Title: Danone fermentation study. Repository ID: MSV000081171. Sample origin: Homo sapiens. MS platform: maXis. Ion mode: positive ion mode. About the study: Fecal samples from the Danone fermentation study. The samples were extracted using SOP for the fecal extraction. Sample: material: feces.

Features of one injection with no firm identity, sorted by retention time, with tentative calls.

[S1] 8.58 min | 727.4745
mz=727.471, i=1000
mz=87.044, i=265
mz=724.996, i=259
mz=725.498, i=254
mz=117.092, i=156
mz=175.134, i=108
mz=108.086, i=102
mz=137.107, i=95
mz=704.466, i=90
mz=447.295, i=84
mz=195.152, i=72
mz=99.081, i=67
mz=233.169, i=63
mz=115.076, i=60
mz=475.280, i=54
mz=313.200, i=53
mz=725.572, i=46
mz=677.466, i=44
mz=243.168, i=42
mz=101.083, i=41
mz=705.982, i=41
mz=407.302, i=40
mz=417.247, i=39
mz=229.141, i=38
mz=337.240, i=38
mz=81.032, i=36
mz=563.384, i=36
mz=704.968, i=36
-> Fragments with one fitting formula: 137.107 C8H13N2+, 117.092 C6H13O2+, 115.076 C6H11O2+, 99.081 C6H11O+, 87.044 C4H7O2+.

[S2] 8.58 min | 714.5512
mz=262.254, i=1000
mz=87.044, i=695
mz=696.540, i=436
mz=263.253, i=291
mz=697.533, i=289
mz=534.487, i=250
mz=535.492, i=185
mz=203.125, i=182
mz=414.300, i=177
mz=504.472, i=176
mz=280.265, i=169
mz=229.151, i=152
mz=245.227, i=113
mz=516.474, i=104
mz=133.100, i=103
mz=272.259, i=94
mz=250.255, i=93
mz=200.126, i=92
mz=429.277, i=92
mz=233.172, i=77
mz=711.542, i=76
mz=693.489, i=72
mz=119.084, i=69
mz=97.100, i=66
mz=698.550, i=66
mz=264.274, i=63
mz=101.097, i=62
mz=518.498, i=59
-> Composition C40H76NO9+; not identified further. This scan alone may not settle the call.

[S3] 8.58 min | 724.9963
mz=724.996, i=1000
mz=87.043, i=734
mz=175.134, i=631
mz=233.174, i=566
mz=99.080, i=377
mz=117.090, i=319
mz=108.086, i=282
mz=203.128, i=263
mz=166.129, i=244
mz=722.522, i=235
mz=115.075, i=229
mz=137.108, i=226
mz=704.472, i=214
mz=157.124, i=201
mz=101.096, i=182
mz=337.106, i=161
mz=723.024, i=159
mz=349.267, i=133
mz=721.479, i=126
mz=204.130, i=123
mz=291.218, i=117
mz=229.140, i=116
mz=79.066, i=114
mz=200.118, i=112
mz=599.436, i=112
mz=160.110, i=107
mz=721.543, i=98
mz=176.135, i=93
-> Fragments with one fitting formula: 137.108 C8H13N2+, 101.096 C6H13O+, 99.080 C6H11O+, 87.043 C4H7O2+.

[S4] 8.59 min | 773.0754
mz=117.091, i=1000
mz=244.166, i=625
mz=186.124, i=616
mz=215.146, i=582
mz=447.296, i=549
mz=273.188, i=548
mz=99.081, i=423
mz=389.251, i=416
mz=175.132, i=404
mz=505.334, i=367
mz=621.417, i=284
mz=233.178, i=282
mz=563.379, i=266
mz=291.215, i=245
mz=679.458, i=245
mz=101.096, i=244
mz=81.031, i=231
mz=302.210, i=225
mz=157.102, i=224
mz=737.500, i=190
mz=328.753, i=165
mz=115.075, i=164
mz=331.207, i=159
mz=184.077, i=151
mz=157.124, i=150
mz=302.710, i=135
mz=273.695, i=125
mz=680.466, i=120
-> Fragments with one fitting formula: 157.102 C12H13+, 117.091 C6H13O2+, 115.075 C6H11O2+, 99.081 C6H11O+.

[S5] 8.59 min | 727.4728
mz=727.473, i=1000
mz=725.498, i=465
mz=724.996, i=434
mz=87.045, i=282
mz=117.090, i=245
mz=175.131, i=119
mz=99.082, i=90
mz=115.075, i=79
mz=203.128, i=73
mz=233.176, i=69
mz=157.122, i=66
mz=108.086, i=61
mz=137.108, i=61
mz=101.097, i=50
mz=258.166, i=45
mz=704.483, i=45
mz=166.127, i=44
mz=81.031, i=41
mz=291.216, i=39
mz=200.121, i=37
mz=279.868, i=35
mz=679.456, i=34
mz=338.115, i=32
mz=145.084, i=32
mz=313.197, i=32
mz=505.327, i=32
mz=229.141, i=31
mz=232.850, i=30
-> Fragments with one fitting formula: 101.097 C6H13O+, 87.045 C4H7O2+.

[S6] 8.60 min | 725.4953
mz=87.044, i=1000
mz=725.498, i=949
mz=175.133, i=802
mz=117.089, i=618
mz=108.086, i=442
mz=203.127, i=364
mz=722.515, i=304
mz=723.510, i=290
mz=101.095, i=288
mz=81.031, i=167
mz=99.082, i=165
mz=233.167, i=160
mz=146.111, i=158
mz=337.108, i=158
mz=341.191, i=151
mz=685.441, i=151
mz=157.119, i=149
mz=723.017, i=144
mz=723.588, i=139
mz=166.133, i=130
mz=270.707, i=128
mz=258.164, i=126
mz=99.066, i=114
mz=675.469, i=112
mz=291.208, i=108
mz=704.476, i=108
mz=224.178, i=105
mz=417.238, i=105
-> Fragments with one fitting formula: 99.066 C3H7N4+, 87.044 C4H7O2+.

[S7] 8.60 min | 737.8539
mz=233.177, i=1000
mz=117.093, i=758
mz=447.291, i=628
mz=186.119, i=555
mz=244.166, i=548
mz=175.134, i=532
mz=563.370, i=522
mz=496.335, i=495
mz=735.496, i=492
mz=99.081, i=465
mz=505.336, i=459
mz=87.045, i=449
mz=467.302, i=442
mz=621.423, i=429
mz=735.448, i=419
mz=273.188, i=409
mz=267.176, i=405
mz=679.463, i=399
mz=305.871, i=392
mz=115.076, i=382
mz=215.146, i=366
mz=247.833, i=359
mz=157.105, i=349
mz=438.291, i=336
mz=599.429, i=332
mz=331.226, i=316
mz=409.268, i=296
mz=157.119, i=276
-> Fragments with one fitting formula: 115.076 C6H11O2+, 99.081 C6H11O+.

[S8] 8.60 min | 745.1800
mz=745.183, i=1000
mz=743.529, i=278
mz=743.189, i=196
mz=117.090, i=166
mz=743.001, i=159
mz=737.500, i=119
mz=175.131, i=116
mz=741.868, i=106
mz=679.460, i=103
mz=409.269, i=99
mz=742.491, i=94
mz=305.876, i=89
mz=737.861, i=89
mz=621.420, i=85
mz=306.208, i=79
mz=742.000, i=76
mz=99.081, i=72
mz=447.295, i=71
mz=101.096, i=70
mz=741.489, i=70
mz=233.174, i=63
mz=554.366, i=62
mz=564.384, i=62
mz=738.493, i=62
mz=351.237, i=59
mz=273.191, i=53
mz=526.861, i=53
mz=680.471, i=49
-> Fragments with one fitting formula: 101.096 C6H13O+, 99.081 C6H11O+.

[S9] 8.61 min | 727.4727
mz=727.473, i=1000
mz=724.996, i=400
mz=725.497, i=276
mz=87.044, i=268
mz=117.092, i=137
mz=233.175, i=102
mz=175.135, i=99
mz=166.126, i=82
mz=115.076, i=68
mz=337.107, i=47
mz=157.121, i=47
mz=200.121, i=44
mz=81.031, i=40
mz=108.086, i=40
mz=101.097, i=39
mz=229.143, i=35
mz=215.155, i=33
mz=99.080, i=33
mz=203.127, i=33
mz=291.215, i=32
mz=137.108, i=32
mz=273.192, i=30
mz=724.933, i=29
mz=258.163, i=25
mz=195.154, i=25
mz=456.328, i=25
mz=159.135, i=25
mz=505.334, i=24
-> Fragments with one fitting formula: 137.108 C8H13N2+, 117.092 C6H13O2+, 115.076 C6H11O2+, 87.044 C4H7O2+.

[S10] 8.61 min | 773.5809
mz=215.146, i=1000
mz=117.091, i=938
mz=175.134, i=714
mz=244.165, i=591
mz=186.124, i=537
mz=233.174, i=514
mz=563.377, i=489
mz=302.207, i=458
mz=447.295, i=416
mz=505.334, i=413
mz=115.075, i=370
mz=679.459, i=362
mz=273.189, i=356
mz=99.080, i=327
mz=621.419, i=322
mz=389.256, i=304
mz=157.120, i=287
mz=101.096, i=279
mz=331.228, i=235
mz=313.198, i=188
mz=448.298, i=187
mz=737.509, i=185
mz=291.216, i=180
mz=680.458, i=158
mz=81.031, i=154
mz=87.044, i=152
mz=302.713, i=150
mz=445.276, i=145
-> Fragments with one fitting formula: 117.091 C6H13O2+, 87.044 C4H7O2+.

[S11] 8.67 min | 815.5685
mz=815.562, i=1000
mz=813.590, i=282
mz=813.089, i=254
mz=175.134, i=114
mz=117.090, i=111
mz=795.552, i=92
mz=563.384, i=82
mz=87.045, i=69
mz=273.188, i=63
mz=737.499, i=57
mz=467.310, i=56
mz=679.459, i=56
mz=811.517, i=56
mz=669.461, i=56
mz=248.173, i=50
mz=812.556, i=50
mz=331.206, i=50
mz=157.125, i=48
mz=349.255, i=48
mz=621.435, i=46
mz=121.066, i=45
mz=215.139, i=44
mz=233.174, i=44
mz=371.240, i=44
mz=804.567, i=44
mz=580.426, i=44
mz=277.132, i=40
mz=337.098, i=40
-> Fragments with one fitting formula: 87.045 C4H7O2+.

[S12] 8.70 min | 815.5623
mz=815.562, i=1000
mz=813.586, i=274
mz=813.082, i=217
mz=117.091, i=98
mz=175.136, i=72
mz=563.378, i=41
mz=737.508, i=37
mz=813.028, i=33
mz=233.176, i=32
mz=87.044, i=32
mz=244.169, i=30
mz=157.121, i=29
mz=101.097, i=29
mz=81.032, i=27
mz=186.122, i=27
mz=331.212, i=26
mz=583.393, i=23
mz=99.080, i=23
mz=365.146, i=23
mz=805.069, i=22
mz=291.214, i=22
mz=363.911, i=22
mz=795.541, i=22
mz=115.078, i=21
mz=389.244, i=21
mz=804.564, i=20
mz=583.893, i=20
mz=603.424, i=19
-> Best ion formula, uncertain: C42H82NNaO10P+. What was isolated is the M+1 isotope of that ion.

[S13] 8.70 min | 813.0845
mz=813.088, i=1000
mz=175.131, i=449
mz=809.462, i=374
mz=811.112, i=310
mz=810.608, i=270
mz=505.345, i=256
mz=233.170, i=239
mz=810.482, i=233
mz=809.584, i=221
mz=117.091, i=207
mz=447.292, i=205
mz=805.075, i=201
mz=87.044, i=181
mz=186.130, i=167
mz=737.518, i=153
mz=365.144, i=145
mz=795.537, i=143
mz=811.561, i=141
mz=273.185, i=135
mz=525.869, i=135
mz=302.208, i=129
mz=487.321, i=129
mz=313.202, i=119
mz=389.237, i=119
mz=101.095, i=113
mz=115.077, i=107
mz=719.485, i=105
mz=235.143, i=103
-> Fragments with one fitting formula: 117.091 C6H13O2+, 87.044 C4H7O2+.

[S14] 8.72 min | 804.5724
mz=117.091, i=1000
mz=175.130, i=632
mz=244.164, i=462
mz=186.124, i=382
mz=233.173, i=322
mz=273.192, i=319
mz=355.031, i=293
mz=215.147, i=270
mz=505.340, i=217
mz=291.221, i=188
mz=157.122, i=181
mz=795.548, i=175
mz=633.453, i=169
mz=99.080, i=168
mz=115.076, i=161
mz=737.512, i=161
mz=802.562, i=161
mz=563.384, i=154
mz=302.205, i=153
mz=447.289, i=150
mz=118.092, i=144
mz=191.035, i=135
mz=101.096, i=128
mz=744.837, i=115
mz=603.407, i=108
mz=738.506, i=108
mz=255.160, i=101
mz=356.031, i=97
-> Fragments with one fitting formula: 117.091 C6H13O2+, 99.080 C6H11O+.

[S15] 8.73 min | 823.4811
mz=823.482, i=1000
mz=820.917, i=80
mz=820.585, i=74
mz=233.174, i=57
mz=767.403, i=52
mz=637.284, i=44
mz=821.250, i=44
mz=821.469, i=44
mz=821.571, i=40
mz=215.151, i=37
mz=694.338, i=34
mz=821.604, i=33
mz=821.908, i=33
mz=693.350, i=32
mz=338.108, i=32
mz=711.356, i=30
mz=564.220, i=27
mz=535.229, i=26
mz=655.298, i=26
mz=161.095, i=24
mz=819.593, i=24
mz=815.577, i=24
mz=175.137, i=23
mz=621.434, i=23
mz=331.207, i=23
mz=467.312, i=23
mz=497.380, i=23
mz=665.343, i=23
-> Best ion formula, uncertain: C42H72NaO14+. This scan alone may not settle the call.

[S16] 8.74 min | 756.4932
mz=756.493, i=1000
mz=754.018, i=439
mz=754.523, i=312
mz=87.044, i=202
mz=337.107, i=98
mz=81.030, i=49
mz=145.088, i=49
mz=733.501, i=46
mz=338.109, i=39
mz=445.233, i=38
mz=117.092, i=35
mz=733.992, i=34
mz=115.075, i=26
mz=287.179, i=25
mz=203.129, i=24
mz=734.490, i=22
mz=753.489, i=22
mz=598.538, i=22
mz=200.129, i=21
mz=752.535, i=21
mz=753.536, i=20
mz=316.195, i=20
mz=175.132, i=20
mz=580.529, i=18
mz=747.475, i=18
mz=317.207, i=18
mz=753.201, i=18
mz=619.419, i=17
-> Best ion formula, uncertain: C40H70NO12+. This scan alone may not settle the call.

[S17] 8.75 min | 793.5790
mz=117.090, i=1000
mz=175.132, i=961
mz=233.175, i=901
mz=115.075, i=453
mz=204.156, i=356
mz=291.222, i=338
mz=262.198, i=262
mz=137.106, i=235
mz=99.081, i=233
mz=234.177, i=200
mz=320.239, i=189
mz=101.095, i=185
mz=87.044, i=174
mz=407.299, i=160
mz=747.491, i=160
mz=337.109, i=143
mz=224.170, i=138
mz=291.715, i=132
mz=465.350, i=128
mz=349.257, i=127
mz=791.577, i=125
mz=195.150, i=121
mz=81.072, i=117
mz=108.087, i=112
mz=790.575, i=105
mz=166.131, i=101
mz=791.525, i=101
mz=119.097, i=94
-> Fragments with one fitting formula: 99.081 C6H11O+, 87.044 C4H7O2+.

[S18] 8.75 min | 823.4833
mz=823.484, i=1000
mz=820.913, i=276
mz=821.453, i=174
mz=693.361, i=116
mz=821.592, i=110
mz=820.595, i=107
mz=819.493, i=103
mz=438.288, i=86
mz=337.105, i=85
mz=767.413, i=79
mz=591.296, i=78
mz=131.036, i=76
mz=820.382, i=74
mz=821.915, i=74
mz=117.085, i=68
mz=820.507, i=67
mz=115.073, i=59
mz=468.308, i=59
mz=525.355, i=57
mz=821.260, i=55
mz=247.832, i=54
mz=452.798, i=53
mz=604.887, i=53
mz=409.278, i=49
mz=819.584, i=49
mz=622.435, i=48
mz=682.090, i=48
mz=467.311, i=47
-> Best ion formula, uncertain: C42H72NaO14+. This scan alone may not settle the call.

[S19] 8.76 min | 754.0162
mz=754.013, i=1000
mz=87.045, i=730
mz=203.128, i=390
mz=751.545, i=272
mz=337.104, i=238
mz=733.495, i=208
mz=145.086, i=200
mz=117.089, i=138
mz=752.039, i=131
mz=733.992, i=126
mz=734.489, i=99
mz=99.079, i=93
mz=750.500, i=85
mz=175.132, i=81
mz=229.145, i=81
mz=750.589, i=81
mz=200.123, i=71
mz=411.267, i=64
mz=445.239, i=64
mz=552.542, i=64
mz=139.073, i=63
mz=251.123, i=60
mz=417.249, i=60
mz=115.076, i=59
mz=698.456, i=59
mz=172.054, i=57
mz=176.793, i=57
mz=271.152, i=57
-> Fragments with one fitting formula: 145.086 C7H13O3+, 115.076 C6H11O2+.
